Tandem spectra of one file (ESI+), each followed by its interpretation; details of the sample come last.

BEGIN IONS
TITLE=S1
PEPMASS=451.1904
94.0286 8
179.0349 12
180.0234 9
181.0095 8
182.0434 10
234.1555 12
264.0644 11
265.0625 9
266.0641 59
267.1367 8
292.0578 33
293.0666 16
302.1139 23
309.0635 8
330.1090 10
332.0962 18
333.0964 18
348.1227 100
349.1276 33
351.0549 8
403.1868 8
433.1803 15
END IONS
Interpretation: Best ion formula, uncertain: C25H27N2O6+. Retention time: 307 s.
Assigned peaks: m/z 94.0286 C5H4NO+ | m/z 182.0434 C8H8NO4+ | m/z 264.0644 C16H10NO3+ | m/z 266.0641 C12H12NO6+ | m/z 267.1367 C18H19O2+ | m/z 292.0578 C17H10NO4+ | m/z 293.0666 C17H11NO4+• | m/z 302.1139 C17H18O5+• | m/z 330.1090 C18H18O6+• | m/z 348.1227 C21H18NO4+
Ranked candidates for C25H26N2O6 [M+H]+: CCN1C(=O)C2(C(=C(O)c3ccc(OC)c(C)c3)C(=O)C(=O)N2CCOC)c2ccccc21: 0.14 | something else: 0.86

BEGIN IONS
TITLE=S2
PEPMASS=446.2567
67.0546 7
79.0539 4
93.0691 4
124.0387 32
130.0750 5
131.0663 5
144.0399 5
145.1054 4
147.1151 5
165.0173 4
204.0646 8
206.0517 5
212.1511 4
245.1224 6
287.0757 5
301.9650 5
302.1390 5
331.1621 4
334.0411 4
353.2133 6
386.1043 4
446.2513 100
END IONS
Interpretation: By mass alone: 93.0691 C7H9+, 79.0539 C6H7+, 67.0546 C5H7+. No formula scored well. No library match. Retention time: 309 s.

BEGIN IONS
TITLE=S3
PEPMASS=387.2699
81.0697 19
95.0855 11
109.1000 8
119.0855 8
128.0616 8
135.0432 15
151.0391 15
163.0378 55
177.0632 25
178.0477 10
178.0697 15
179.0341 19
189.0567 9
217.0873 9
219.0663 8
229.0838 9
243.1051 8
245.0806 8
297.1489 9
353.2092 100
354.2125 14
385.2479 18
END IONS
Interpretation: Best ion formula, uncertain: C23H35N2O3+. A better scan would help confirm this. Retention time: 309 s.

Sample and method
Source: Stachybotrys
Instrument: Xevo G2 Q-Tof
Title: Stachybotrys at
